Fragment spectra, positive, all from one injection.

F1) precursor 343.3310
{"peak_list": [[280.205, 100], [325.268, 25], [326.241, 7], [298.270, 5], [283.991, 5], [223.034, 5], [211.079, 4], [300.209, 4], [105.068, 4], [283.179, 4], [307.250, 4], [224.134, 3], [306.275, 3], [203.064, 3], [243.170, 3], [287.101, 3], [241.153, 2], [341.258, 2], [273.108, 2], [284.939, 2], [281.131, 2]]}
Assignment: Ion formula probably C20H43N2O2+. RT = 12.9 min

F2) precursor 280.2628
{"peak_list": [[280.263, 100, "C18H34NO+ (precursor)"], [263.237, 85, "C18H31O+ (loss of NH3)"], [245.226, 67, "C18H29+ (loss of H2O + NH3)"], [109.101, 17, "C8H13+"], [95.085, 16, "C7H11+"], [123.117, 12, "C9H15+"], [135.117, 10, "C10H15+"], [165.164, 10, "C12H21+"], [149.132, 10, "C11H17+"], [133.101, 10, "C10H13+"], [161.132, 9], [179.179, 9, "C13H23+"], [114.091, 9, "C6H12NO+"], [163.148, 9, "C12H19+"], [121.101, 8, "C9H13+"], [147.117, 8, "C11H15+"], [128.107, 8, "C7H14NO+"], [175.148, 8], [97.101, 8, "C7H13+"], [151.148, 8, "C11H19+"], [142.123, 7, "C8H16NO+"], [137.132, 6, "C10H17+"], [221.226, 6, "C16H29+ (loss of C2H5NO)"], [119.085, 5, "C9H11+"], [156.138, 5, "C9H18NO+"], [189.164, 5], [100.075, 5, "C5H10NO+"], [184.170, 5, "C11H22NO+ (loss of C7H12)"], [170.154, 4, "C10H20NO+"], [198.185, 4, "C12H24NO+ (loss of C6H10)"], [219.211, 4, "C16H27+ (loss of C2H7NO)"], [111.117, 4, "C8H15+"], [151.112, 4, "C10H15O+"], [139.112, 3], [111.080, 3], [107.085, 3]]}
Assignment: A weak lead: FA 18:2 amide, C18H33NO, [M+H]+. Estimated probability 0.56. RT = 12.9 min

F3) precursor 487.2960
{"peak_list": [[375.171, 100, "C21H28O4P+"], [319.109, 17, "C17H20O4P+"], [431.234, 15, "C25H36O4P+ (loss of C4H8)"]]}
Assignment: Tentatively CC(C)(C)c1cc2c(c(C(C)(C)C)c1)OP(=O)(O)Oc1c(cc(C(C)(C)C)cc1C(C)(C)C)C2 (C29H43O4P, [M+H]+). Class: Organic phosphoric acids and derivatives. Estimated probability 0.54. RT = 12.9 min.
Chance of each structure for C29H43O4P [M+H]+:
CC(C)(C)c1cc2c(c(C(C)(C)C)c1)OP(=O)(O)Oc1c(cc(C(C)(C)C)cc1C(C)(C)C)C2: 0.54
CC(C)(C)c1ccc2c(C(C)(C)C)c1Cc1c(C(C)(C)C)ccc(c1C(C)(C)C)OP(=O)(O)O2: 0.04
COP1(=O)Oc2c(cc(C(C)(C)C)cc2C(C)(C)C)-c2cc(C(C)(C)C)cc(C(C)(C)C)c2O1: 0.04
CC(C)(C)c1cc2c(c(C(C)(C)C)c1)Cc1c(cc(C(C)(C)C)cc1C(C)(C)C)OP(=O)(O)O2: 0.04
other: 0.34

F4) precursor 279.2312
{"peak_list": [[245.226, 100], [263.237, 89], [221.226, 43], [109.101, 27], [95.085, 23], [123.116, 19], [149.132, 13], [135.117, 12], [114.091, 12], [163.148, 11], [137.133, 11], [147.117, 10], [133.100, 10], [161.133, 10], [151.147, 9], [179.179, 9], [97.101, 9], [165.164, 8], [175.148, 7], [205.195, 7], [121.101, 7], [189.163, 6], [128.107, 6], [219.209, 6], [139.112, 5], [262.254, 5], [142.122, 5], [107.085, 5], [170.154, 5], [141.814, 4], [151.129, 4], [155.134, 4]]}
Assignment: Ion formula C18H31O2+; adduct and structure open. RT = 13.0 min

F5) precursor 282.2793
{"peak_list": [[282.279, 100, "C18H36NO+ (precursor)"], [247.244, 23], [265.254, 21], [97.101, 12, "C7H13+"], [114.091, 10, "C6H12NO+"], [128.107, 9, "C7H14NO+"], [149.132, 8, "C11H17+"], [111.117, 8, "C8H15+"], [109.101, 7, "C8H13+"], [135.117, 7, "C10H15+"], [163.148, 7], [95.085, 7, "C7H11+"], [121.101, 6, "C9H13+"], [123.117, 6, "C9H15+"], [156.138, 5, "C9H18NO+"], [100.075, 5, "C5H10NO+"], [142.123, 5, "C8H16NO+"], [198.185, 4, "C12H24NO+ (loss of C6H12)"], [139.111, 4, "C9H15O+"], [125.096, 4, "C8H13O+"], [170.154, 4, "C10H20NO+"], [137.132, 4, "C10H17+"], [151.147, 4, "C11H19+"], [177.164, 3], [111.080, 3, "C7H11O+"], [212.201, 3, "C13H26NO+ (loss of C5H10)"], [107.085, 3, "C8H11+"], [226.217, 3, "C14H28NO+ (loss of C4H8)"], [153.127, 3, "C10H17O+"], [184.169, 3, "C11H22NO+ (loss of C7H14)"], [125.132, 3, "C9H17+"], [181.158, 3, "C12H21O+"], [191.179, 2], [167.143, 2, "C11H19O+"], [97.065, 2, "C6H9O+"], [223.232, 2]]}
Assignment: Ion formula probably C18H36NO+. Estimated probability 0.81. RT = 13.2 min

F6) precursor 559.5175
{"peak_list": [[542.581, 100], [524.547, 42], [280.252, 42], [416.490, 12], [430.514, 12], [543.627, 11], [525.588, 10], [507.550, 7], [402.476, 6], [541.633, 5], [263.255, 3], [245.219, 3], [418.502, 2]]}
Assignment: Likely inorganic or metal-containing ion. Estimated probability 0.80. RT = 13.2 min

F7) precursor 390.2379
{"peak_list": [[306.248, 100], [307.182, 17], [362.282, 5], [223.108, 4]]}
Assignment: Ion formula probably C21H32N3O4+. This scan alone may not settle the call. Some main peaks are unassigned, so the spectrum may be mixed. RT = 13.3 min

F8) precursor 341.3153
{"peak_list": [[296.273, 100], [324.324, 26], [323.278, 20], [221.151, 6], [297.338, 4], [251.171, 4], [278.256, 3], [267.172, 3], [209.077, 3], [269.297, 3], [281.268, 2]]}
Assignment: Ion formula probably C20H41N2O2+. This scan alone may not settle the call. RT = 13.3 min

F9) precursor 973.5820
{"peak_list": [[487.322, 100, "C33H43O3+"], [375.118, 62], [431.258, 42, "C29H35O3+"], [319.113, 8], [263.011, 5, "C12H8O5P+"]]}
Assignment: Likely formula C29H43O4P ([2M+H]+, ion C58H87O8P2+). Another ion of the same compound would help confirm this. Estimated probability 0.77. RT = 13.4 min

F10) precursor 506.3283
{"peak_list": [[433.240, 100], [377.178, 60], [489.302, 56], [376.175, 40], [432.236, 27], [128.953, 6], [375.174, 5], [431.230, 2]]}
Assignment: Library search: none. Ranked ion formulas (unconfirmed): C32H45ClN3+ 0.14. Losses from the precursor: NH3 to 489.302. RT = 13.4 min

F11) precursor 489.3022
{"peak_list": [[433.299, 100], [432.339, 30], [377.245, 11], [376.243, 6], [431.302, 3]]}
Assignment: Ion formula probably C29H44O4P+. What was isolated is the M+2 isotope of that ion. RT = 13.5 min

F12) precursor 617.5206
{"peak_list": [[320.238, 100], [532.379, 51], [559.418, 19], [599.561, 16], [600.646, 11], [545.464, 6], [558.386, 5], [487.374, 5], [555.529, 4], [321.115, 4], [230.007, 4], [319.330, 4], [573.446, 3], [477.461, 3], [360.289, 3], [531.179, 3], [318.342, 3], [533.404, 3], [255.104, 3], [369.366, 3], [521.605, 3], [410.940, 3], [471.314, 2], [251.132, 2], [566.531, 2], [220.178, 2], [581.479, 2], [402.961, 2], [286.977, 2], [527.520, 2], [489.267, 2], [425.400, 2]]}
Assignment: Ion formula probably C36H70N2NaO4+. Another ion of the same compound would help confirm this. RT = 13.5 min

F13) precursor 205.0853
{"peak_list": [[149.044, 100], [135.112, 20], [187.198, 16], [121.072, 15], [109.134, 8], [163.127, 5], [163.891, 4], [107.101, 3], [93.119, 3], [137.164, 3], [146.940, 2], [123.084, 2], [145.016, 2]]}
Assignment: Ion formula C12H13O3+; adduct and structure open. This scan alone may not settle the call. Some main peaks are unassigned, so the spectrum may be mixed. RT = 13.7 min

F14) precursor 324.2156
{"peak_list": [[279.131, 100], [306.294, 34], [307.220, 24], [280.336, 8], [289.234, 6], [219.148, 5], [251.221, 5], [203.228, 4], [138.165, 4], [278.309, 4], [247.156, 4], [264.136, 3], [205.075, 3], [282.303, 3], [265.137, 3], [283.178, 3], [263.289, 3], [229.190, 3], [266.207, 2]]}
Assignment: Ion formula probably C18H30NO4+. This scan alone may not settle the call. Some main peaks are unassigned, so the spectrum may be mixed. RT = 13.7 min

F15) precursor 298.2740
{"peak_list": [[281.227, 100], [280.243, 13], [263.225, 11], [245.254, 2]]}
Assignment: Ion formula C18H36NO2+; adduct and structure open. This scan alone may not settle the call. Some main peaks are unassigned, so the spectrum may be mixed. RT = 13.8 min

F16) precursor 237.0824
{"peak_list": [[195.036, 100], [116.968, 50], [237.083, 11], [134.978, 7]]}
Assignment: Likely calcium adduct ion: CaC8H21O3S+. Estimated probability 0.93. RT = 13.8 min

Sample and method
Source: Homo sapiens
Instrument: LTQ Orbitrap Velos
Method: lipidomics, positive mode
Treatment: MERS-CoV delta35 mutant infection
Time: 12 hours
Material: Calu-3 2B4 cells
Data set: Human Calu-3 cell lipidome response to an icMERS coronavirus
